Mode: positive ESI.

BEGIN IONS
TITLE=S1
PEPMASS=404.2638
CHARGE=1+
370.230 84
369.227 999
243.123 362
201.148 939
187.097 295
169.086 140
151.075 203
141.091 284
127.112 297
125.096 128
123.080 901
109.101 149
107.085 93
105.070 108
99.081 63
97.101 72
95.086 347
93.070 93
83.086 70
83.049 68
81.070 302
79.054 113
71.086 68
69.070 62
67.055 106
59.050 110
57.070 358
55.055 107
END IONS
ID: Ion C20H38NO7+, likely [M+NH4]+ of C20H34O7; structure open. (p = 0.81). Eluted at 4.0 min.
Peak assignments: 55.055: C4H7+; 57.070: C4H9+; 59.050: C3H7O+; 67.055: C5H7+; 69.070: C5H9+; 71.086: C5H11+; 79.054: C6H7+; 81.070: C6H9+; 83.049: C5H7O+; 83.086: C6H11+; 93.070: C7H9+; 95.086: C7H11+; 97.101: C7H13+; 99.081: C6H11O+; 105.070: C8H9+; 107.085: C8H11+; 109.101: C8H13+; 123.080: C8H11O+; 125.096: C8H13O+; 127.112: C8H15O+; 141.091: C8H13O2+; 151.075: C9H11O2+; 169.086: C9H13O3+; 187.097: C9H15O4+; 201.148: C11H21O3+; 243.123: C12H19O5+; 369.227: C20H33O6+

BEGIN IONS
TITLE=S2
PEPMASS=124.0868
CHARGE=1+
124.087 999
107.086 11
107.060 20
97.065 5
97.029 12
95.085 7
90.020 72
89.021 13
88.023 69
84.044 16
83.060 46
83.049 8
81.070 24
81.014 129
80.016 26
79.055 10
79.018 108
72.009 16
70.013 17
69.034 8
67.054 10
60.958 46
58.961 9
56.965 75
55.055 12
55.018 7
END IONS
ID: Tentative composition C6H10N3+. Eluted at 4.0 min.

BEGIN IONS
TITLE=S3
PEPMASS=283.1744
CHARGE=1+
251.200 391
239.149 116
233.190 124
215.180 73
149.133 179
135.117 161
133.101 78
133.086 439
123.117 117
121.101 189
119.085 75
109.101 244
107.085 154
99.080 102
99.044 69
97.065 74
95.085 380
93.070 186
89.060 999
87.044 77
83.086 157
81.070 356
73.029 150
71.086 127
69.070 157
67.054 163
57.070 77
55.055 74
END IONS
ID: [M+H]+ of C12H26O7, probably Hexaethylene glycol, OCCOCCOCCOCCOCCOCCO. A better scan would help confirm this. (p = 0.73). Eluted at 4.0 min.
Peak assignments: 55.055: C4H7+; 57.070: C4H9+; 67.054: C5H7+; 69.070: C5H9+; 71.086: C5H11+; 73.029: C3H5O2+; 81.070: C6H9+; 83.086: C6H11+; 87.044: C4H7O2+; 89.060: C4H9O2+ from *CCOCCO; 93.070: C7H9+; 95.085: C7H11+; 97.065: C6H9O+; 99.044: C5H7O2+; 99.080: C6H11O+; 107.085: C8H11+; 109.101: C8H13+; 119.085: C9H11+; 121.101: C9H13+; 123.117: C9H15+; 133.086: C6H13O3+ from *CCOCCOCCO; 133.101: C10H13+; 135.117: C10H15+; 149.133: C11H17+; 239.149: C10H23O6+
Chance of each structure for C12H26O7 [M+H]+: Hexaethylene glycol, OCCOCCOCCOCCOCCOCCO, p=73%; CC(O)OCCOCCOCCOCCOCCO, p=3%; not listed, p=24%

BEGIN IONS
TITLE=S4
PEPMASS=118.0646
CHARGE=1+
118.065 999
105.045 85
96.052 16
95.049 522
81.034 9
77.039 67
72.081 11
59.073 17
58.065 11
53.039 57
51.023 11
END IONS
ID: Tentative composition C8H8N+. Eluted at 4.0 min.

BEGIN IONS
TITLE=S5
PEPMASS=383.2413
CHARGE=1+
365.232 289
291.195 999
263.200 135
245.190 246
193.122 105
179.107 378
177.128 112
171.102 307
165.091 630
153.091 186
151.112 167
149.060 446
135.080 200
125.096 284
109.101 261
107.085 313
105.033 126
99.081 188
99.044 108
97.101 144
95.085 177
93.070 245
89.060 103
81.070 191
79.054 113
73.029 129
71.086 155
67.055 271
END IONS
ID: Tentative composition C21H35O6+. A better scan would help confirm this. (p = 0.69). Eluted at 4.0 min.
Peak assignments: 67.055: C5H7+; 71.086: C5H11+; 73.029: C3H5O2+; 79.054: C6H7+; 81.070: C6H9+; 93.070: C7H9+; 95.085: C7H11+; 97.101: C7H13+; 99.044: C5H7O2+; 99.081: C6H11O+; 105.033: C7H5O+; 107.085: C8H11+; 109.101: C8H13+; 125.096: C8H13O+; 135.080: C9H11O+; 149.060: C9H9O2+; 151.112: C10H15O+; 153.091: C9H13O2+; 165.091: C10H13O2+; 171.102: C9H15O3+; 177.128: C12H17O+; 179.107: C11H15O2+; 193.122: C12H17O2+; 245.190: C17H25O+; 263.200: C17H27O2+; 291.195: C18H27O3+; 365.232: C21H33O5+

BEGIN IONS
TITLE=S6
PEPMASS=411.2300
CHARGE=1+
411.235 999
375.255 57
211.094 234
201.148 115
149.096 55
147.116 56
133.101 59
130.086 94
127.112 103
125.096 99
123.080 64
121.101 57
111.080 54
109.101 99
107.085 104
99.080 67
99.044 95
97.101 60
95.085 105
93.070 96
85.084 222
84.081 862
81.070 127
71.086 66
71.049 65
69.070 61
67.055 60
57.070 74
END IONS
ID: By mass alone: 149.096 C10H13O+, 133.101 C10H13+, 130.086 C6H12NO2+, 127.112 C8H15O+, 123.080 C8H11O+, 121.101 C9H13+, 111.080 C7H11O+, 109.101 C8H13+, 107.085 C8H11+, 99.080 C6H11O+, 99.044 C5H7O2+, 97.101 C7H13+, 95.085 C7H11+, 93.070 C7H9+, 84.081 C5H10N+, 81.070 C6H9+, 71.086 C5H11+, 71.049 C4H7O+, 69.070 C5H9+, 67.055 C5H7+, 57.070 C4H9+. Candidate ion formulas, none certain: C21H35N2O4S+, score 0.09. Eluted at 4.0 min.

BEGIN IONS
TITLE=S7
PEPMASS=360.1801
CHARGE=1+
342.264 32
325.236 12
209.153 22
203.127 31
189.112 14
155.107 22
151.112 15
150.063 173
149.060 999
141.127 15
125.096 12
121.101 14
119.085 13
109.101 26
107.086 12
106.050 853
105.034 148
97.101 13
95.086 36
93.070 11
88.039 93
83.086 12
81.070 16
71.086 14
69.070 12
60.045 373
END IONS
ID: Tentative composition C20H26NO5+. A better scan would help confirm this. (p = 0.76). Eluted at 4.1 min.
Peak assignments: 60.045: C2H6NO+; 88.039: C3H6NO2+; 105.034: C7H5O+; 106.050: C3H8NO3+; 149.060: C9H9O2+

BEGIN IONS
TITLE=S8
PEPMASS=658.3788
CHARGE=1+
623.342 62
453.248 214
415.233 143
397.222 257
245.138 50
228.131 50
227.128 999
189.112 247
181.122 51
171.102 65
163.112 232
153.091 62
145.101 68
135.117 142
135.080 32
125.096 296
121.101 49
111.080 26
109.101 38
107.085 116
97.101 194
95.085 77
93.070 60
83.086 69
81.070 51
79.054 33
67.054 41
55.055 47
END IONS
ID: Candidate ion formulas, none certain: C33H56NO12+, score 0.65. Top candidate: [M+NH4]+ of C33H52O12. Assuming C33H56NO12+: fragments: 623.342 C33H51O11+, 453.248 C24H37O8+, 415.233 C21H35O8+, 397.222 C21H33O7+, 245.138 C12H21O5+, 227.128 C12H19O4+, 189.112 C9H17O4+, 181.122 C11H17O2+, 171.102 C9H15O3+, 163.112 C11H15O+, 153.091 C9H13O2+, 145.101 C11H13+, 135.117 C10H15+, 125.096 C8H13O+, 121.101 C9H13+, 107.085 C8H11+, 97.101 C7H13+, 95.085 C7H11+, 93.070 C7H9+, 83.086 C6H11+, 81.070 C6H9+, 67.054 C5H7+, 55.055 C4H7+. Eluted at 4.1 min.

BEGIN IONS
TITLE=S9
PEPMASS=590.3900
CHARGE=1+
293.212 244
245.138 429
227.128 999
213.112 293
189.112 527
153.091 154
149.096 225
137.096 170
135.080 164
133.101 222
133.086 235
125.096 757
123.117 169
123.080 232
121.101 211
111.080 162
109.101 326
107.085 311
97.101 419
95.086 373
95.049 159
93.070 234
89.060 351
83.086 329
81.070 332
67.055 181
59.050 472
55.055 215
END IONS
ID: Candidate ion formulas, none certain: C30H56NO10+, score 0.76. Assuming C30H56NO10+: fragment formulas: 293.212 C18H29O3+, 245.138 C12H21O5+, 227.128 C12H19O4+, 213.112 C11H17O4+, 189.112 C9H17O4+, 153.091 C9H13O2+, 149.096 C10H13O+, 137.096 C9H13O+, 135.080 C9H11O+, 133.101 C10H13+, 133.086 C6H13O3+, 125.096 C8H13O+, 123.117 C9H15+, 123.080 C8H11O+, 121.101 C9H13+, 111.080 C7H11O+, 109.101 C8H13+, 107.085 C8H11+, 97.101 C7H13+, 95.086 C7H11+, 95.049 C6H7O+, 93.070 C7H9+, 89.060 C4H9O2+, 83.086 C6H11+, 81.070 C6H9+, 67.055 C5H7+, 59.050 C3H7O+, 55.055 C4H7+. Eluted at 4.1 min.

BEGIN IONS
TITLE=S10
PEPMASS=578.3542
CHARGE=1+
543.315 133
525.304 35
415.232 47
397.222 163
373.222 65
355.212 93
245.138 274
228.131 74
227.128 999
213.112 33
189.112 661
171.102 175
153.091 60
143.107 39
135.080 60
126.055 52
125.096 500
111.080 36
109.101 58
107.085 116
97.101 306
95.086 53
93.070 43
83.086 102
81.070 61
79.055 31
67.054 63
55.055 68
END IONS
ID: Tentative composition C28H52NO11+. (p = 0.57). Eluted at 4.1 min.
Peak assignments: 55.055: C4H7+; 67.054: C5H7+; 81.070: C6H9+; 83.086: C6H11+; 93.070: C7H9+; 95.086: C7H11+; 97.101: C7H13+; 107.085: C8H11+; 109.101: C8H13+; 125.096: C8H13O+; 135.080: C9H11O+; 153.091: C9H13O2+; 171.102: C9H15O3+; 189.112: C9H17O4+; 227.128: C12H19O4+; 245.138: C12H21O5+; 355.212: C19H31O6+; 373.222: C19H33O7+; 415.232: C21H35O8+; 543.315: C28H47O10+

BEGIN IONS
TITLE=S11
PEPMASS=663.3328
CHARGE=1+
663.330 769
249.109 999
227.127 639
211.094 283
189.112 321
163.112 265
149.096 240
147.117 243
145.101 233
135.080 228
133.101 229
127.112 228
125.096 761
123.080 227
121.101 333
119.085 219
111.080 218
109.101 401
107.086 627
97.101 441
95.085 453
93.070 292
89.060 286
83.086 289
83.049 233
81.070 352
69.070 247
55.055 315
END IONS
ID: By mass alone: 163.112 C11H15O+, 149.096 C10H13O+, 147.117 C11H15+, 145.101 C11H13+, 135.080 C9H11O+, 133.101 C10H13+, 127.112 C8H15O+, 125.096 C8H13O+, 123.080 C8H11O+, 121.101 C9H13+, 119.085 C9H11+, 111.080 C7H11O+, 109.101 C8H13+, 107.086 C8H11+, 97.101 C7H13+, 95.085 C7H11+, 93.070 C7H9+, 89.060 C4H9O2+, 83.086 C6H11+, 83.049 C5H7O+, 81.070 C6H9+, 69.070 C5H9+, 55.055 C4H7+. Candidate ion formulas, none certain: C33H52NaO12+, score 0.15. Eluted at 4.1 min.

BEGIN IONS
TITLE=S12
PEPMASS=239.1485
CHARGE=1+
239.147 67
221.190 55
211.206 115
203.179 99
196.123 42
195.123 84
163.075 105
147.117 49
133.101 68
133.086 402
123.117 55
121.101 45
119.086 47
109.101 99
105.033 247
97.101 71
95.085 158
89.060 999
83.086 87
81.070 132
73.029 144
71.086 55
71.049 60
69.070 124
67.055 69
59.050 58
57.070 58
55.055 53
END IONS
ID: [M+H]+ of C10H22O6; a weak lead is pentaethylene glycol, OCCOCCOCCOCCOCCO or something close to it. (p = 0.58). Eluted at 4.1 min.
Peak assignments: 55.055: C4H7+; 57.070: C4H9+; 59.050: C3H7O+; 67.055: C5H7+; 69.070: C5H9+; 71.049: C4H7O+; 71.086: C5H11+; 73.029: C3H5O2+; 81.070: C6H9+; 83.086: C6H11+; 89.060: C4H9O2+; 95.085: C7H11+; 97.101: C7H13+; 105.033: C7H5O+; 109.101: C8H13+; 119.086: C9H11+; 121.101: C9H13+; 123.117: C9H15+; 133.086: C6H13O3+; 195.123: C8H19O5+; 239.147: C10H23O6+ (precursor)
Chance of each structure for C10H22O6 [M+H]+: pentaethylene glycol, OCCOCCOCCOCCOCCO, p=43%; not listed, p=57%

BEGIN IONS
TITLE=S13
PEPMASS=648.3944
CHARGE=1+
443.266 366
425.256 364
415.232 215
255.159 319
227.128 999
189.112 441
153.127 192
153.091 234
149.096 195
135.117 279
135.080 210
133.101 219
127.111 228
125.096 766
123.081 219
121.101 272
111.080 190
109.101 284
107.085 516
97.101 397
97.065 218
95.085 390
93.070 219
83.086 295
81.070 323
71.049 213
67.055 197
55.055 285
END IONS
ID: Tentative composition C32H58NO12+. Eluted at 4.1 min.
Peak assignments: 55.055: C4H7+; 67.055: C5H7+; 71.049: C4H7O+; 81.070: C6H9+; 83.086: C6H11+; 93.070: C7H9+; 95.085: C7H11+; 97.065: C6H9O+; 97.101: C7H13+; 107.085: C8H11+; 109.101: C8H13+; 111.080: C7H11O+; 121.101: C9H13+; 123.081: C8H11O+; 125.096: C8H13O+; 127.111: C8H15O+; 133.101: C10H13+; 135.080: C9H11O+; 135.117: C10H15+; 149.096: C10H13O+; 153.091: C9H13O2+; 153.127: C10H17O+; 189.112: C9H17O4+; 227.128: C12H19O4+; 255.159: C14H23O4+; 415.232: C21H35O8+

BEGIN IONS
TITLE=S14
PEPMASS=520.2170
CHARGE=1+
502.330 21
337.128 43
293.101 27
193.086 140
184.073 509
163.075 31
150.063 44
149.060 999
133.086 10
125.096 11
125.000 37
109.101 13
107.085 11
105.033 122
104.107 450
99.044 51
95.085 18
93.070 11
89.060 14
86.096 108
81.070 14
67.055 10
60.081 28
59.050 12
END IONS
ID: Candidate ion formulas, none certain: C26H34NO10+, score 0.78. Assuming C26H34NO10+: fragment formulas: 337.128 C17H21O7+, 193.086 C11H13O3+, 149.060 C9H9O2+, 105.033 C7H5O+, 99.044 C5H7O2+. Eluted at 4.1 min.

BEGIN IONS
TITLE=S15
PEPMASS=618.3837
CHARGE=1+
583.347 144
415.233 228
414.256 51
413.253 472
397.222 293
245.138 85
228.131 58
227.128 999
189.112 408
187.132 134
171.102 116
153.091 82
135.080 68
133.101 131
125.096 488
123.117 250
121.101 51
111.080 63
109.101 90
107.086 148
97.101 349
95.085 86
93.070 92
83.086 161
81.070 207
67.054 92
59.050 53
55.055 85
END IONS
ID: Tentative composition C31H56NO11+. Eluted at 4.1 min.
Peak assignments: 55.055: C4H7+; 59.050: C3H7O+; 67.054: C5H7+; 81.070: C6H9+; 83.086: C6H11+; 93.070: C7H9+; 95.085: C7H11+; 97.101: C7H13+; 107.086: C8H11+; 109.101: C8H13+; 111.080: C7H11O+; 121.101: C9H13+; 123.117: C9H15+; 125.096: C8H13O+; 133.101: C10H13+; 135.080: C9H11O+; 153.091: C9H13O2+; 171.102: C9H15O3+; 187.132: C10H19O3+; 189.112: C9H17O4+; 227.128: C12H19O4+; 245.138: C12H21O5+; 397.222: C21H33O7+; 413.253: C22H37O7+; 415.233: C21H35O8+; 583.347: C31H51O10+

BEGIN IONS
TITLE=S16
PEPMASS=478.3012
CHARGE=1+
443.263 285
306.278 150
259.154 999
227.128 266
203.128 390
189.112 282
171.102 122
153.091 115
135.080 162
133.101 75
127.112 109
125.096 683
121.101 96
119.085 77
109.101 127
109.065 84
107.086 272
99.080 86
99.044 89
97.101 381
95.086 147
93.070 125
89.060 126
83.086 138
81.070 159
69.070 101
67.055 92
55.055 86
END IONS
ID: Tentative composition C23H44NO9+. Eluted at 4.2 min.
Peak assignments: 55.055: C4H7+; 67.055: C5H7+; 69.070: C5H9+; 81.070: C6H9+; 83.086: C6H11+; 89.060: C4H9O2+; 93.070: C7H9+; 95.086: C7H11+; 97.101: C7H13+; 99.044: C5H7O2+; 99.080: C6H11O+; 107.086: C8H11+; 109.065: C7H9O+; 109.101: C8H13+; 119.085: C9H11+; 121.101: C9H13+; 125.096: C8H13O+; 127.112: C8H15O+; 133.101: C10H13+; 135.080: C9H11O+; 153.091: C9H13O2+; 171.102: C9H15O3+; 189.112: C9H17O4+; 203.128: C10H19O4+; 227.128: C12H19O4+; 259.154: C13H23O5+; 306.278: C20H36NO+; 443.263: C23H39O8+

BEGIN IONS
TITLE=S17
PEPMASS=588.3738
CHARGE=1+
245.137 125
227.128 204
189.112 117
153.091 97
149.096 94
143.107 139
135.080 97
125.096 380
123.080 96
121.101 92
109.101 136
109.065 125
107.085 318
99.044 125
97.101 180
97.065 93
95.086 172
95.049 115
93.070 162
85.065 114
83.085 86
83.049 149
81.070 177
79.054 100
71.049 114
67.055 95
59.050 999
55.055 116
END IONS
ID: Ion C30H54NO10+, likely [M+NH4]+ of C30H50O10; structure open. (p = 0.87). Eluted at 4.2 min.
Peak assignments: 55.055: C4H7+; 59.050: C3H7O+; 67.055: C5H7+; 71.049: C4H7O+; 79.054: C6H7+; 81.070: C6H9+; 83.049: C5H7O+; 83.085: C6H11+; 85.065: C5H9O+; 93.070: C7H9+; 95.049: C6H7O+; 95.086: C7H11+; 97.065: C6H9O+; 97.101: C7H13+; 99.044: C5H7O2+; 107.085: C8H11+; 109.065: C7H9O+; 109.101: C8H13+; 121.101: C9H13+; 123.080: C8H11O+; 125.096: C8H13O+; 135.080: C9H11O+; 143.107: C8H15O2+; 149.096: C10H13O+; 153.091: C9H13O2+; 189.112: C9H17O4+; 227.128: C12H19O4+; 245.137: C12H21O5+

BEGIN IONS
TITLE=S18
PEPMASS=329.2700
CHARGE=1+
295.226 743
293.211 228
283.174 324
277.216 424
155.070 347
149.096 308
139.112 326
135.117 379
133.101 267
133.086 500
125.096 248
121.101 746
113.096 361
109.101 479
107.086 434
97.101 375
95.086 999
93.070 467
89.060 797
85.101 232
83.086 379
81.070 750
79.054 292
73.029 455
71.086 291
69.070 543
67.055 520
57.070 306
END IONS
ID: Tentative composition C19H37O4+. (p = 0.72). Eluted at 4.2 min.
Peak assignments: 57.070: C4H9+; 67.055: C5H7+; 69.070: C5H9+; 71.086: C5H11+; 73.029: C3H5O2+; 79.054: C6H7+; 81.070: C6H9+; 83.086: C6H11+; 85.101: C6H13+; 93.070: C7H9+; 95.086: C7H11+; 97.101: C7H13+; 107.086: C8H11+; 109.101: C8H13+; 113.096: C7H13O+; 121.101: C9H13+; 125.096: C8H13O+; 133.101: C10H13+; 135.117: C10H15+; 139.112: C9H15O+; 149.096: C10H13O+; 155.070: C8H11O3+; 277.216: C18H29O2+; 295.226: C18H31O3+

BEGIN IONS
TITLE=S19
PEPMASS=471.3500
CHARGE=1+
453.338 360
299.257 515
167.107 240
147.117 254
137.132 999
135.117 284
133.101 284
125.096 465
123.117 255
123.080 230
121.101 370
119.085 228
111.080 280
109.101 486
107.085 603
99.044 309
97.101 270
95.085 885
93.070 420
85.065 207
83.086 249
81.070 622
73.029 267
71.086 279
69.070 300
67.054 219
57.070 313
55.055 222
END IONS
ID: Candidate ion formulas, none certain: C27H51O4S+, score 0.68. Assuming C27H51O4S+: fragment formulas: 453.338 C27H49O3S+, 299.257 C18H35O3+, 167.107 C10H15O2+, 147.117 C11H15+, 137.132 C10H17+, 135.117 C10H15+, 133.101 C10H13+, 125.096 C8H13O+, 123.117 C9H15+, 123.080 C8H11O+, 121.101 C9H13+, 119.085 C9H11+, 111.080 C7H11O+, 109.101 C8H13+, 107.085 C8H11+, 99.044 C5H7O2+, 97.101 C7H13+, 95.085 C7H11+, 93.070 C7H9+, 85.065 C5H9O+, 83.086 C6H11+, 81.070 C6H9+, 73.029 C3H5O2+, 71.086 C5H11+, 69.070 C5H9+, 67.054 C5H7+, 57.070 C4H9+, 55.055 C4H7+. Eluted at 4.2 min.

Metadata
Source given for the study: environmental samples
Mass spectrometer: Q Exactive
Study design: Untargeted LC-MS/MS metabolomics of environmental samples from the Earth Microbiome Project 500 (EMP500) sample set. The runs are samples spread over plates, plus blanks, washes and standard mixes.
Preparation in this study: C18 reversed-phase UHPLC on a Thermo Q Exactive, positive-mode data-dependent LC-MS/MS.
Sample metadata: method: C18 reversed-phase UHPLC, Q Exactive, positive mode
Data set: EMP 500 Metabolomics
